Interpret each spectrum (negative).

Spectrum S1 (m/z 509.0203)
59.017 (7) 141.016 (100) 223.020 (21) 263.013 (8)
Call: Likely salt cluster ion: C12H19O13Na6-. RT 321 s.

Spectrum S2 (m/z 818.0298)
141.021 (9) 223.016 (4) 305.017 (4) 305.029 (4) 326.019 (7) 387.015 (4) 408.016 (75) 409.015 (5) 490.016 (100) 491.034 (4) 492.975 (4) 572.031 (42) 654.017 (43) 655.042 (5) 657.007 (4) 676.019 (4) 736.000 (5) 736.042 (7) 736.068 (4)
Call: Likely salt cluster ion: C18H29NO22Na9-. The spectrum may be mixed. RT 322 s.

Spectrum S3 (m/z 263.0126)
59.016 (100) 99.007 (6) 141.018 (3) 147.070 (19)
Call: Likely salt cluster ion: C6H10O7Na3-. RT 325 s.

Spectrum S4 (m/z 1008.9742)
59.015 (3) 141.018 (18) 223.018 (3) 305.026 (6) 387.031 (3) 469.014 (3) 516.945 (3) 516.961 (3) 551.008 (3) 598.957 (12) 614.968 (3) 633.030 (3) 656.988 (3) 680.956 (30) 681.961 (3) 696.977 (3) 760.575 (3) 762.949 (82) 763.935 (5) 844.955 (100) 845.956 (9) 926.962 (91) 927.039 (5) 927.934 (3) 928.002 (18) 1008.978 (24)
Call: Likely salt cluster ion: C22H36O26PNa8K2-. This scan alone may not settle the call. RT 325 s.

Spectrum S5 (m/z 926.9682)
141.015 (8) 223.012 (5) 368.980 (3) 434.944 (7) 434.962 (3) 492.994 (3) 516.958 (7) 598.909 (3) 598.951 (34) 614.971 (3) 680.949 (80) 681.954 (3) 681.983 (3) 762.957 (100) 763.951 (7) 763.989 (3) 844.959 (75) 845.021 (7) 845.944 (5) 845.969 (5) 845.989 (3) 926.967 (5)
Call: Likely salt cluster ion: C20H33O24PNa7K2-. RT 326 s.

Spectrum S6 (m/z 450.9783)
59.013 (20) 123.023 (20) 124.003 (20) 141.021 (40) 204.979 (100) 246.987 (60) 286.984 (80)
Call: Likely inorganic or metal-containing ion. This scan alone may not settle the call. RT 327 s.

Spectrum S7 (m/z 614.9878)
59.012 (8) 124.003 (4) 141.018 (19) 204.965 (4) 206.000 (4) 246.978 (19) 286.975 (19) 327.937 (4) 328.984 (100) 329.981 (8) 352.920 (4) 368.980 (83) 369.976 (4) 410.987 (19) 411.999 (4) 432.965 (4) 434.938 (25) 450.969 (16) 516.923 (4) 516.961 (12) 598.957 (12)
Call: Likely inorganic or metal-containing ion. RT 327 s.

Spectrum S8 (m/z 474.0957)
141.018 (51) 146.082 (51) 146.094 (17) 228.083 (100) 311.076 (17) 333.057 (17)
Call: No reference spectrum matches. Tentative formulas, best first: C29H16NO6- 0.10. Low-mass fragments fit 146.082 C6H12NO3-. RT 328 s.

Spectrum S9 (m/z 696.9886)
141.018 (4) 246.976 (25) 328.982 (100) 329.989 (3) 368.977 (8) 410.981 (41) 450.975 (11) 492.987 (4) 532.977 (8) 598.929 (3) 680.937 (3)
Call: Likely inorganic or metal-containing ion. RT 328 s.

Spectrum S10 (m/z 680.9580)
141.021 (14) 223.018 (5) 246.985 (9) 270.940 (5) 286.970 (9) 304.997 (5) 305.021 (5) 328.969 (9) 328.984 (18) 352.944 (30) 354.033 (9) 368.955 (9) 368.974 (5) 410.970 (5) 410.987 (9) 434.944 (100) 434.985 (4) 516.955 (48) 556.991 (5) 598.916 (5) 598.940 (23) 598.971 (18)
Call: Likely inorganic or metal-containing ion. RT 329 s.

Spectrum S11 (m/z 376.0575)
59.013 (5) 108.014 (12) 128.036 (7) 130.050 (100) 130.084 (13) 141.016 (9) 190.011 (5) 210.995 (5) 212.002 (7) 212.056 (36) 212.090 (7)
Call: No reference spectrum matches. No confident formula. RT 330 s.

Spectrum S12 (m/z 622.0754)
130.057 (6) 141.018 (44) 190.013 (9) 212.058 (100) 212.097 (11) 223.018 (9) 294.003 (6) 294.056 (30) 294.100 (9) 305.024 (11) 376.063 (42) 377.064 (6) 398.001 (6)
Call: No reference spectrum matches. Tentative formulas, best first: C29H21NO13P- 0.09. RT 330 s.

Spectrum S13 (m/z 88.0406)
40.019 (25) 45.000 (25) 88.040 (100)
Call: The ion is C3H6NO2-. RT 331 s.
Fragment ions: 88.040 C3H6NO2- (precursor) | 40.019 C2H2N- loss of CH4O2

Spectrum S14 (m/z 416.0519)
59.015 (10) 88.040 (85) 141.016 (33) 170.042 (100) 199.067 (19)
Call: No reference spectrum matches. No confident formula. Low-mass fragments fit 88.040 C3H6NO2-, 59.015 C2H3O2-. RT 332 s.

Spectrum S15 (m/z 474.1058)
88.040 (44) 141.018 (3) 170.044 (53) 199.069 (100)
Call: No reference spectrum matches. Tentative formulas, best first: C22H20NO11- 0.35. Low-mass fragments fit 88.040 C3H6NO2-. RT 332 s.

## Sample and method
Sample origin: Homo sapiens
Instrument: ABI Sciex 6600 TripleTOF
Sample: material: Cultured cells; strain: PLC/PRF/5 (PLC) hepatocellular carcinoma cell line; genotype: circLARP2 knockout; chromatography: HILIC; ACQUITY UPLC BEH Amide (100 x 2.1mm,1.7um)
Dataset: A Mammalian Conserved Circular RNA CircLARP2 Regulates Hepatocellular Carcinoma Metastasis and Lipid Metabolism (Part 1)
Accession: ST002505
